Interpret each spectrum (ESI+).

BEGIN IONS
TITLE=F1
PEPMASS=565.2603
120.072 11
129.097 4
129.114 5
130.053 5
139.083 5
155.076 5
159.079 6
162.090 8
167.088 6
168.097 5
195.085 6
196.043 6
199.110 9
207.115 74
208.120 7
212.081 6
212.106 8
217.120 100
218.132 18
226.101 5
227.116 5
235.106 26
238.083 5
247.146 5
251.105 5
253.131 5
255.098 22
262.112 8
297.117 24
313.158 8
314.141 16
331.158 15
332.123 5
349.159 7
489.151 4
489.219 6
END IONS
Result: Likely formula C25H36N6O9 ([M+H]+, ion C25H37N6O9+). Class: Polypeptides. This scan alone may not settle the call. tR 2.4 min.
Candidates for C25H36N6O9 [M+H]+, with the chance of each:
- CC(O)C(NC(=O)C1CCCN1C(=O)C(CC(N)=O)NC(=O)C(Cc1ccccc1)NC(=O)C(N)CO)C(=O)O (in silico) (0.16)
- something else (0.84)
Peak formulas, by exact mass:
- 129.114 C5H13N4+
- 168.097 C4H14N3O4+
- 207.115 C11H15N2O2+
- 212.081 C12H10N3O+
- 212.106 C14H14NO+
- 238.083 C10H12N3O4+
- 314.141 C18H20NO4+
- 331.158 C8H23N6O8+
- 349.159 C14H25N2O8+

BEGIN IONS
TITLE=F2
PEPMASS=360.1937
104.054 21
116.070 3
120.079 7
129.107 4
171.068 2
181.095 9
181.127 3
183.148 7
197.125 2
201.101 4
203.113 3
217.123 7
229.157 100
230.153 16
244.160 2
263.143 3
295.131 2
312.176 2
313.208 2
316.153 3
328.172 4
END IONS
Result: Likely formula C16H29N3O4S ([M+H]+, ion C16H30N3O4S+). tR 2.8 min.
Candidates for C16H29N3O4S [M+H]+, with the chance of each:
- Met-Pro-Ile, CCC(C)C(NC(=O)C1CCCN1C(=O)C(N)CCSC)C(=O)O (0.26)
- Met-Pro-Leu, CSCCC(N)C(=O)N1CCCC1C(=O)NC(CC(C)C)C(=O)O (0.21)
- something else (0.53)
Peak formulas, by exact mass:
- 104.054 C4H10NS+
- 183.148 C10H19N2O+
- 217.123 C14H17O2+
- 230.153 C15H20NO+

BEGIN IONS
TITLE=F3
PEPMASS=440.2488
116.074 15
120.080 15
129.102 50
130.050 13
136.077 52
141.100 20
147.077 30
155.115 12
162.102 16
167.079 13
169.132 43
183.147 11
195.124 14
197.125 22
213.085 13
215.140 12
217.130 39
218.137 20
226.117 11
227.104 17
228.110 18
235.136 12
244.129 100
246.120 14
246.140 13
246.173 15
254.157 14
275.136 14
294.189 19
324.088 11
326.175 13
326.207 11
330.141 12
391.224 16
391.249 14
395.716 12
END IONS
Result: Losses from the precursor: C6H10O4 to 294.189. Low-mass fragments fit 136.077 C8H10NO+. Possible markers: 136.077 (tyrosine immonium). tR 3.0 min.

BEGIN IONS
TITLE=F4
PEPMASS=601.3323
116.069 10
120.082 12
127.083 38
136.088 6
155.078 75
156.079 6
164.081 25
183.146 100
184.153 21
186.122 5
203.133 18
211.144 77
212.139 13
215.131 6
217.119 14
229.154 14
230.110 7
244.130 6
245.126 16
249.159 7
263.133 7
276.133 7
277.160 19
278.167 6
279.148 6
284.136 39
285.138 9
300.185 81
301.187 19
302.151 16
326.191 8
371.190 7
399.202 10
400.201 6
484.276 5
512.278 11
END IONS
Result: Likely formula C30H44N6O7 ([M+H]+, ion C30H45N6O7+). Class: Polypeptides. This scan alone may not settle the call. tR 3.4 min.
Peak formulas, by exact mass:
- 164.081 C8H10N3O+
- 211.144 C11H19N2O2+
- 212.139 C10H18N3O2+
- 244.130 C10H18N3O4+
- 249.159 C14H21N2O2+
- 263.133 C9H19N4O5+
- 284.136 C11H18N5O4+
- 302.151 C16H20N3O3+
- 371.190 C16H27N4O6+
- 400.201 C20H26N5O4+
- 484.276 C22H38N5O7+
- 512.278 C28H38N3O6+ (loss of C2H7N3O)

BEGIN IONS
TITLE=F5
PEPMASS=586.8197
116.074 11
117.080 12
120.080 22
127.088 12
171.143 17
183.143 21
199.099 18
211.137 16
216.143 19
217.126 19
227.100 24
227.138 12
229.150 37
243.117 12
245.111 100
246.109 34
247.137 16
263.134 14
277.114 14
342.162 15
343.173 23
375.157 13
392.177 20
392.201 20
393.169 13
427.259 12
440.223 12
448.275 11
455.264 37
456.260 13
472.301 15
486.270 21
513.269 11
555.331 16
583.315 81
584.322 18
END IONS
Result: Low-mass fragments fit 127.088 C6H11N2O+. tR 4.0 min.

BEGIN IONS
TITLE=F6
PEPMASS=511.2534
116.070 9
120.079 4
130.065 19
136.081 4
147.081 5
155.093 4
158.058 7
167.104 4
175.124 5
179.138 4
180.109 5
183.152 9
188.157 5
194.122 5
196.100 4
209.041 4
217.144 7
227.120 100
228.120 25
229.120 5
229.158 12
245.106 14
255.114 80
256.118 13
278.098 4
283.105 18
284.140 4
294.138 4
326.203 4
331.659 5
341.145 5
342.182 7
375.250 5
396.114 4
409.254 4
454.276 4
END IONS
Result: Likely formula C27H34N4O6 ([M+H]+, ion C27H35N4O6+). This scan alone may not settle the call. tR 4.1 min.
Peak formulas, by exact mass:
- 116.070 C5H10NO2+
- 130.065 C9H8N+
- 147.081 C10H11O+
- 155.093 C6H11N4O+
- 175.124 C11H15N2+
- 227.120 C14H15N2O+
- 229.120 C10H17N2O4+
- 229.158 C16H21O+
- 245.106 C17H13N2+
- 255.114 C15H15N2O2+
- 278.098 C21H12N+
- 283.105 C11H15N4O5+
- 341.145 C14H21N4O6+
- 342.182 C19H24N3O3+

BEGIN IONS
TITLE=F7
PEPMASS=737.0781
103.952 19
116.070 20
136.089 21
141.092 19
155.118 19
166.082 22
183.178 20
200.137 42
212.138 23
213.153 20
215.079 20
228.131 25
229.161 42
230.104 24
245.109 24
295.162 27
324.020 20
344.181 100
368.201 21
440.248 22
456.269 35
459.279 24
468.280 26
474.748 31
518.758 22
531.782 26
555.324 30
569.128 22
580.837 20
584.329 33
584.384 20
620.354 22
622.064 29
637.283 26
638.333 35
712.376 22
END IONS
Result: Low-mass fragments fit 141.092 C8H13O2+, 116.070 C5H10NO2+. tR 4.3 min.

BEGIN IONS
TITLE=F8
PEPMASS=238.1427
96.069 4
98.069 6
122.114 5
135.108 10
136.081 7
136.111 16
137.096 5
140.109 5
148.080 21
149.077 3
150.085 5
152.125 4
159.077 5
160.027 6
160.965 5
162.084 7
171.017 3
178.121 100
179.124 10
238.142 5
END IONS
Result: Ion formula C13H20NO3+; adduct and structure open. This scan alone may not settle the call. tR 4.7 min.

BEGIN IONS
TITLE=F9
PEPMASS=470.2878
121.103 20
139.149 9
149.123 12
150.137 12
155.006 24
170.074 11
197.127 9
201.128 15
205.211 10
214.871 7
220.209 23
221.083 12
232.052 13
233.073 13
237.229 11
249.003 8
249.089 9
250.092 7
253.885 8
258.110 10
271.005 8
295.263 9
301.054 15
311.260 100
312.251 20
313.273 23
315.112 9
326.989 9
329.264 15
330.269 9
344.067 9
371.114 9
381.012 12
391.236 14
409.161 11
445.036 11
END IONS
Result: Ion formula probably C21H45NO8P+. This scan alone may not settle the call. tR 4.8 min.

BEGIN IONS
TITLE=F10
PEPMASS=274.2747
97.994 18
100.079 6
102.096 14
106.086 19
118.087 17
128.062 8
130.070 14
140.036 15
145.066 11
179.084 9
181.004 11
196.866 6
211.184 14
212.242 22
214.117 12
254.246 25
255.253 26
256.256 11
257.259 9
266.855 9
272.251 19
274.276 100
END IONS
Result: Ion formula probably C16H36NO2+. tR 5.0 min.

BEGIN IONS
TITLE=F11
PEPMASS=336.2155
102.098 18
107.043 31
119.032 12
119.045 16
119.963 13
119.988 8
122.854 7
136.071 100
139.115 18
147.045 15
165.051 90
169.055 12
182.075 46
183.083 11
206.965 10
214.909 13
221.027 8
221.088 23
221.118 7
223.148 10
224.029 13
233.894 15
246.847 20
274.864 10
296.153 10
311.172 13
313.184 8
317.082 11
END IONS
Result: Ion formula C19H30NO4+; adduct and structure open. Some main peaks are unassigned, so the spectrum may be mixed. tR 5.2 min.

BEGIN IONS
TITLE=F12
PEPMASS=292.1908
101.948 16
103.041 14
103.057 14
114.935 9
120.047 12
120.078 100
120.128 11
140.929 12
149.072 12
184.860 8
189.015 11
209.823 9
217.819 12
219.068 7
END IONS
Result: Likely formula C17H25NO3 ([M+H]+, ion C17H26NO3+). tR 5.2 min.
Candidates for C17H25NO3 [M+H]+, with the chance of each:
- Phe-C8:0, CCCCCCCC(=O)NC(Cc1ccccc1)C(=O)O (0.30)
- something else (0.70)

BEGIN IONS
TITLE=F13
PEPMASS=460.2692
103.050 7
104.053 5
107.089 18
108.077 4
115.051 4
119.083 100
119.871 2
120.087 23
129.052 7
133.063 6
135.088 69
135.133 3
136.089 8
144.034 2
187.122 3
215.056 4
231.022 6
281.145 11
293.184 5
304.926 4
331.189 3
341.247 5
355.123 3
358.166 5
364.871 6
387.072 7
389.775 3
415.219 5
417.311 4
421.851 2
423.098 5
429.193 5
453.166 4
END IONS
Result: Ion formula C26H38NO6+; adduct and structure open. This scan alone may not settle the call. Some main peaks are unassigned, so the spectrum may be mixed. tR 5.4 min.

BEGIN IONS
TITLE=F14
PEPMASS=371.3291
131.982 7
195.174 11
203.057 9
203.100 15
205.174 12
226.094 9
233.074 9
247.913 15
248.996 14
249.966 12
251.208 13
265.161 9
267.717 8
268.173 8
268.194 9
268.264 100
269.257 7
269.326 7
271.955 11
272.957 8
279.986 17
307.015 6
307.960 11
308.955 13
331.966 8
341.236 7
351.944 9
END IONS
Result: Ion formula probably C21H43N2O3+. This scan alone may not settle the call. Some main peaks are unassigned, so the spectrum may be mixed. tR 5.4 min.

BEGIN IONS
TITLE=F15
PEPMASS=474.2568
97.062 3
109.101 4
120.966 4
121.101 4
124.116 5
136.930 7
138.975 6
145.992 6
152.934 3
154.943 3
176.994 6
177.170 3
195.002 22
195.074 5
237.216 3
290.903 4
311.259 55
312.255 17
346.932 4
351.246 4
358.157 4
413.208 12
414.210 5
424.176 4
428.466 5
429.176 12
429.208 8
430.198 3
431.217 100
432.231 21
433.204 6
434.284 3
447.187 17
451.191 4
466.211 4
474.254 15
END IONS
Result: Probably LPE 16:1, C21H42NO7P, as [M+Na]+. tR 5.6 min.
Peak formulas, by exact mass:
- 109.101 C8H13+
- 121.101 C9H13+
- 195.002 C3H9NaO6P+
- 312.255 C18H34NO3+
- 413.208 C19H35NaO6P+ (loss of C2H7NO)
- 431.217 C19H37NaO7P+ (loss of C2H5N)
- 474.254 precursor

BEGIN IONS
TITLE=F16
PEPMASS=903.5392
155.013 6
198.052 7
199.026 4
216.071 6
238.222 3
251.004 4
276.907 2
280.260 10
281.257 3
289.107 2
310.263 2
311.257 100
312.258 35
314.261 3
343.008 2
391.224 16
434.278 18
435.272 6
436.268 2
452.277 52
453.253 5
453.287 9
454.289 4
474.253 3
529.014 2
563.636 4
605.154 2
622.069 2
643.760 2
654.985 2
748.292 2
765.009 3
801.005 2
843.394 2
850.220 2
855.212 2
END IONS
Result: Ion formula probably C42H85N2O14P2+. Class: Glycerophospholipids. tR 5.6 min.
Peak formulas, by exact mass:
- 198.052 C5H13NO5P+
- 311.257 C19H35O3+

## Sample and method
Organism or sample type: Vibrio mediterranei and Vibrio coralliilyticus
Acquired on: maXis
Study design: Oculina patagonica corals and the pathogens Vibrio mediterranei and Vibrio coralliilyticus were studied alone and together, in petri-dish cultures and in coral experiments at 20 and 28 °C. Corals were uninfected, infected, or exposed to vibrios enclosed in dialysis membranes. The aim was to see how Vibrio competition changes coral metabolomes.
Treatment: coculture
Setting: 20 °C
Method: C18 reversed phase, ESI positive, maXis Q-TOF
Material: bacterial culture
Dataset: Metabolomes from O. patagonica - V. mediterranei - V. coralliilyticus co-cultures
